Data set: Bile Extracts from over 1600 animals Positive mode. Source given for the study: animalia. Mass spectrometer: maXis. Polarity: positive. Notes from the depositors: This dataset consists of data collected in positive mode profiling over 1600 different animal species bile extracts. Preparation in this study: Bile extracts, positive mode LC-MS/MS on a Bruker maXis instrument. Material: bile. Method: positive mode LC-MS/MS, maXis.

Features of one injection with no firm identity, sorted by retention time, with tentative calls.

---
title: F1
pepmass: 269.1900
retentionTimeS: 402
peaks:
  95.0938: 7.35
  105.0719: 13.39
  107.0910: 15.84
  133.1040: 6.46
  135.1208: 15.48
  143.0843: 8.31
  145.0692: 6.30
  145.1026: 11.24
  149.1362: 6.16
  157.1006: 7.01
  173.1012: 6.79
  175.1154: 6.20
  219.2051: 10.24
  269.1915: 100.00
Unassigned.

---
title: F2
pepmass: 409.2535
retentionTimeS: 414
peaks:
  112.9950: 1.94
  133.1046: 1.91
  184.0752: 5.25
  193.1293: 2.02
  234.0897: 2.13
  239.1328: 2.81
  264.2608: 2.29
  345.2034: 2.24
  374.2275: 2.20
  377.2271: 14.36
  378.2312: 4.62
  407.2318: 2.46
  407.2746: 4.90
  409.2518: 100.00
Precursor loses CH4O to 377.2271.

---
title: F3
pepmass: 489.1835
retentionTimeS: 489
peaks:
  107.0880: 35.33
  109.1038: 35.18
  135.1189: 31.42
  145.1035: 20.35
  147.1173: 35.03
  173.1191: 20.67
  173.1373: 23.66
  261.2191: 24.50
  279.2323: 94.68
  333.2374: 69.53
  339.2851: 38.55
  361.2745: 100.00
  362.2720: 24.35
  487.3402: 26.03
Low-mass fragments fit 147.1173 C11H15+.

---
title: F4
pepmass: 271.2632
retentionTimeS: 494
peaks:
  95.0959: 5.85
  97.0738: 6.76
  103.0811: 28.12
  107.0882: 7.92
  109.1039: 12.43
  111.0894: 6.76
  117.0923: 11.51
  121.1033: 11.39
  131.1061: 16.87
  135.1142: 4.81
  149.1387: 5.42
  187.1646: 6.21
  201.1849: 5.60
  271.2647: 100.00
Best ion formula, uncertain: C17H35O2+.

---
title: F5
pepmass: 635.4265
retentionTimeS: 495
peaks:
  125.1028: 1.82
  149.1324: 1.85
  198.1195: 1.86
  203.1380: 2.43
  313.2141: 3.09  # C21H29O2+
  343.1602: 5.11
  343.1832: 4.75
  345.2031: 75.15  # C21H29O4+
  346.2032: 15.52
  357.1698: 2.18
  632.4412: 5.52
  633.2869: 3.12
  633.4103: 15.69
  635.4263: 100.00  # C40H59O6+ (precursor)
Ion C40H59O6+, likely [M+H]+ of C40H58O6; structure open. A better scan would help confirm this.

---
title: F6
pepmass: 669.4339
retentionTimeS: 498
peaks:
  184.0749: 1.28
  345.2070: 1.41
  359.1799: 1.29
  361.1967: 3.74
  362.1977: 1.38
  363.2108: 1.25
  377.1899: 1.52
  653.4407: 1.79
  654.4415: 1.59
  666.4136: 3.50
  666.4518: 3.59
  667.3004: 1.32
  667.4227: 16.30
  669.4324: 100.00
Best ion formula, uncertain: C40H61O8+. Another ion of the same compound would help confirm this.

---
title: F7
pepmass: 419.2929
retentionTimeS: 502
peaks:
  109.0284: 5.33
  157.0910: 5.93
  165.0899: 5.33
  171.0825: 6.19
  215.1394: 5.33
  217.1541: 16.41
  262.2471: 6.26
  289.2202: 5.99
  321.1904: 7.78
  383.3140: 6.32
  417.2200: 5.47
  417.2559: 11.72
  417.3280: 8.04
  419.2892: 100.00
Best ion formula, uncertain: C27H40NaO2+. Another ion of the same compound would help confirm this.

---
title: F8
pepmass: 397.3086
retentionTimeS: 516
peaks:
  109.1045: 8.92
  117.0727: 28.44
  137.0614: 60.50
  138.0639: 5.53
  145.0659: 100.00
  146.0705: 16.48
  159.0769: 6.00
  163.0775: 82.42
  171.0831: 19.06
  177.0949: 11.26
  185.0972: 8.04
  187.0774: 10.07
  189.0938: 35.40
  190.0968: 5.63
[M+H]+ of C27H40O2; best candidate, uncertain: delta-Tocotrienol, CC(C)=CCCC(C)=CCCC(C)=CCCC1(C)CCc2cc(O)cc(C)c2O1. Much of the strong signal is not assigned to this ion.

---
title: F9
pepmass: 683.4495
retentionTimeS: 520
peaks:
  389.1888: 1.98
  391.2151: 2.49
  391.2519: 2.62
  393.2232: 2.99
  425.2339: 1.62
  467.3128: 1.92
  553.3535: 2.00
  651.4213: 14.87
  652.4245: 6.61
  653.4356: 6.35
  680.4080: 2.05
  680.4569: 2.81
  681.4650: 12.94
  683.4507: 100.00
Precursor loses CH2O to 653.4356, CH4O to 651.4213.

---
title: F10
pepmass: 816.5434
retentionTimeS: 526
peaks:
  148.0065: 76.12
  184.0735: 51.32
  502.2931: 12.29
  504.3191: 18.32
  520.3076: 8.46  # C25H47NO8P+
  526.2952: 100.00  # C27H45NO7P+
  527.2997: 20.12
  528.2806: 9.04
  544.3033: 33.89
  545.3130: 12.60
  559.2672: 31.37
  560.2777: 10.26  # C28H44NNaO7P+
  562.3201: 15.76
  816.5486: 11.99  # C45H80NNaO8P+ (precursor)
Best ion formula, uncertain: C45H80NNaO8P+.

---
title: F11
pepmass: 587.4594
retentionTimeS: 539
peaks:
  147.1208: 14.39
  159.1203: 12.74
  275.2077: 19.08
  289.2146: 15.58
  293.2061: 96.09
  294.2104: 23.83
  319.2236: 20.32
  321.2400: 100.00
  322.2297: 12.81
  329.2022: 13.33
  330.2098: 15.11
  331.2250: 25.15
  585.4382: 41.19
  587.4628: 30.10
No confident match or formula.

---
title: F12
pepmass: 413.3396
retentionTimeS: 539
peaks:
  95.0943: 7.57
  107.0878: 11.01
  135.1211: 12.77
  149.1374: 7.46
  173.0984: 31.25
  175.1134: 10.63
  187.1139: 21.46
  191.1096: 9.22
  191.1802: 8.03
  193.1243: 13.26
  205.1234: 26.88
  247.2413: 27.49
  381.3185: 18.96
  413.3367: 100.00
Best ion formula, uncertain: C28H45O2+.

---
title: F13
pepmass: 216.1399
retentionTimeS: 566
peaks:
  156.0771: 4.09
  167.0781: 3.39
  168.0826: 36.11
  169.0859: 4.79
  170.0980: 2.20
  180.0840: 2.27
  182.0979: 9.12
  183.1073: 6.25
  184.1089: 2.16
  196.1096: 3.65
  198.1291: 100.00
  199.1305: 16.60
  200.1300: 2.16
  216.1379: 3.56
Precursor loses H2O to 198.1291. Tentative formulas, best first: C11H22NOS+ (53% of fragment height). Top candidate: [M+H]+ of C11H21NOS. Assuming C11H22NOS+: peaks explained: 198.1291 C11H20NS+, 182.0979 C10H16NS+, 168.0826 C9H14NS+.

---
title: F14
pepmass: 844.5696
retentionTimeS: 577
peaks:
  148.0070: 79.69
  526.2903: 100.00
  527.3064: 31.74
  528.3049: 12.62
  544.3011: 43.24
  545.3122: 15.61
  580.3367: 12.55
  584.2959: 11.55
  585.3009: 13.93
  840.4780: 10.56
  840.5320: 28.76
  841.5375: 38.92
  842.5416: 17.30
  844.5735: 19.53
Best ion formula, uncertain: C50H79NNaO8+. Another ion of the same compound would help confirm this.

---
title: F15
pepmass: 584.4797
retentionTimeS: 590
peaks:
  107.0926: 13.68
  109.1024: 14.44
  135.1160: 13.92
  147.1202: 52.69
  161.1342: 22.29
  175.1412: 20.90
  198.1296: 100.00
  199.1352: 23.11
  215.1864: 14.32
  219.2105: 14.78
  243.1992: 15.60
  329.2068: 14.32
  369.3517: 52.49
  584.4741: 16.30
Low-mass fragments fit 109.1024 C8H13+.

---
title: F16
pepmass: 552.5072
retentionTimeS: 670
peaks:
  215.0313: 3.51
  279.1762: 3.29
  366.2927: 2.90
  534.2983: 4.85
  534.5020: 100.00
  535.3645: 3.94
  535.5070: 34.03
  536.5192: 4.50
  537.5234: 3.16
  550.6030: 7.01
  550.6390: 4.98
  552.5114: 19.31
Tentative formulas, best first: C38H66NO+ (63% of fragment height).

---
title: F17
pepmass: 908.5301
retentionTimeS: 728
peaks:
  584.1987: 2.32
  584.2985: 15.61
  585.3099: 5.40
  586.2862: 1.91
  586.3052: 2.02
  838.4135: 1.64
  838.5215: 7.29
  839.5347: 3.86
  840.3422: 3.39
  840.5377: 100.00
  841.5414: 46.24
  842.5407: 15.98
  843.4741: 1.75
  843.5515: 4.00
Best ion formula, uncertain: C47H81NaO13P+. What was isolated is the M+1 isotope of that ion.

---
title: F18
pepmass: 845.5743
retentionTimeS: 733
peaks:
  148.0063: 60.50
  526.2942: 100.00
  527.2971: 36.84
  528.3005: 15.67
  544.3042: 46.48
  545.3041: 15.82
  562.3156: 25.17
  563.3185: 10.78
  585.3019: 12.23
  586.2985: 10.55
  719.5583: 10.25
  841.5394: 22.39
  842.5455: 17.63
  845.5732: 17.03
Best ion formula, uncertain: C46H83N2NaO8P+. Another ion of the same compound would help confirm this.

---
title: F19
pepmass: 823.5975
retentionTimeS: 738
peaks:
  148.0076: 7.10
  184.0734: 10.25  # C5H15NO4P+
  213.1669: 7.63
  250.1132: 16.24
  253.1957: 10.71  # C19H25+
  269.1888: 9.29
  379.2979: 37.06
  380.3034: 8.05
  504.3123: 100.00
  505.3169: 42.82
  506.3217: 18.64
  527.2960: 7.71
  528.3068: 9.91  # C27H47NO7P+
  568.2747: 8.26
Best ion formula, uncertain: C46H84N2O8P+. Another ion of the same compound would help confirm this.

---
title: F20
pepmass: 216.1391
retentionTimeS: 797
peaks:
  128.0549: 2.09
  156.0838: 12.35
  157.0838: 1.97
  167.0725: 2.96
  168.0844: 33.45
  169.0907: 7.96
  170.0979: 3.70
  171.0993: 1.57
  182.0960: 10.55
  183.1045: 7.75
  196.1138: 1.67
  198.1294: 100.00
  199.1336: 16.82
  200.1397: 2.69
Precursor loses H2O to 198.1294. Tentative formulas, best first: C11H22NOS+ (52% of fragment height). Top candidate: [M+H]+ of C11H21NOS. Assuming C11H22NOS+: main product ions: 198.1294 C11H20NS+, 168.0844 C9H14NS+, 156.0838 C8H14NS+.

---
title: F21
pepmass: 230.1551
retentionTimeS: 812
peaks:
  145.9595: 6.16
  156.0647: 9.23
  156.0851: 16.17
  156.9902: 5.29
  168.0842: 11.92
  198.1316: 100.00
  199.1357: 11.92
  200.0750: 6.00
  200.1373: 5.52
Tentative formulas, best first: C12H24NOS+ (52% of fragment height).

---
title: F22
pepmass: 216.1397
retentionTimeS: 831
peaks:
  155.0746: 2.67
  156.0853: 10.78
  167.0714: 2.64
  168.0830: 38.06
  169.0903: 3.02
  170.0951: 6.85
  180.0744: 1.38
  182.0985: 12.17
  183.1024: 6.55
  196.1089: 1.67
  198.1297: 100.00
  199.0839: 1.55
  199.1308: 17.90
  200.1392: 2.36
Precursor loses H2O to 198.1297. Tentative formulas, best first: C11H22NOS+ (54% of fragment height). Top candidate: [M+H]+ of C11H21NOS. Assuming C11H22NOS+: fragments: 198.1297 C11H20NS+, 182.0985 C10H16NS+, 168.0830 C9H14NS+, 156.0853 C8H14NS+.
